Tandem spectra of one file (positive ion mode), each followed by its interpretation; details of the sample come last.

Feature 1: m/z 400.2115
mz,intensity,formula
88.112,100,
119.085,11,C9H11+
133.065,54,C9H9O+
159.116,16,C12H15+
169.104,7,
187.111,35,C13H15O+
233.117,58,C14H17O3+
249.108,9,
264.267,8,
299.157,7,
300.164,13,
337.178,21,C22H25O3+ (loss of CH5NO2)
383.189,21,
400.211,33,precursor
Result: Tentative composition C23H30NO5+. Confidence 0.72. RT 1.1 min.

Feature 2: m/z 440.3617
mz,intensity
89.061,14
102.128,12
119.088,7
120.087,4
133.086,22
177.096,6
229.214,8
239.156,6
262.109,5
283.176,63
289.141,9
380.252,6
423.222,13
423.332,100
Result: Fragments with one fitting formula: 133.086 C6H13O3+, 102.128 C6H16N+. RT 1.1 min.

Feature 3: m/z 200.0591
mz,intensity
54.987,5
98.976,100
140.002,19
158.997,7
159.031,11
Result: Reads as calcium adduct ion (CaC7H14NO3+). Confidence 0.58. RT 1.1 min.

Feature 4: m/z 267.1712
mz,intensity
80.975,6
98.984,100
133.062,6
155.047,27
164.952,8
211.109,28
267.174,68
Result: Formula candidates: C14H28KO2+, score 0.19; C12H28O4P+, score 0.16. Losses from the precursor: C4H8 to 211.109. RT 1.1 min.

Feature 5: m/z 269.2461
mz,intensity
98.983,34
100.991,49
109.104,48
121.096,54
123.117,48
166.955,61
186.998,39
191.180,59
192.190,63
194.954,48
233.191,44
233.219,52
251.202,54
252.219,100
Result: Tentative composition C17H33O2+. A better scan would help confirm this. RT 1.1 min.

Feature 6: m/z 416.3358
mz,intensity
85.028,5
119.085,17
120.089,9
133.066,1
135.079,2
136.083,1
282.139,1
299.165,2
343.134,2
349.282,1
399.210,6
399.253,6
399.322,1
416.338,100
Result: The ion is C23H46NO5+. RT 1.2 min.

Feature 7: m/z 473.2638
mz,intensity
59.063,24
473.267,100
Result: The ion is C22H43NaO7P+. This ion alone may not settle the call. RT 1.2 min.

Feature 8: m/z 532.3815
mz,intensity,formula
89.061,1,
133.085,2,
165.091,3,C10H13O2+
177.111,2,
233.190,3,C16H25O+ (piece *CCOc1ccc(C(C)(C)CC(C)(C)C)cc1)
277.214,7,C18H29O2+ (piece *CCOCCOc1ccc(C(C)(C)CC(C)(C)C)cc1)
403.232,8,C20H35O8+ (piece *c1ccc(OCCOCCOCCOCCOCCOCCOCCO)cc1)
515.358,29,C28H51O8+ (loss of NH3)
530.690,1,
532.388,100,precursor
Result: [M+NH4]+ of C28H50O8, probably CC(C)(C)CC(C)(C)c1ccc(OCCOCCOCCOCCOCCOCCOCCO)cc1. Likely class: Benzene and substituted derivatives. Confidence 0.72. RT 1.2 min.
Structure candidates for C28H50O8 [M+NH4]+, most likely first: 72% CC(C)(C)CC(C)(C)c1ccc(OCCOCCOCCOCCOCCOCCOCCO)cc1; 3% CCCCCC(C)(C)c1ccc(OCCOCCOCCOCCOCCOCCOCCO)cc1; 25% other

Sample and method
Source: Mus musculus
Material: sciatic nerve
Treatment: high-fat diet
Time: 16 weeks of age
Strain: C57BL/6
Project: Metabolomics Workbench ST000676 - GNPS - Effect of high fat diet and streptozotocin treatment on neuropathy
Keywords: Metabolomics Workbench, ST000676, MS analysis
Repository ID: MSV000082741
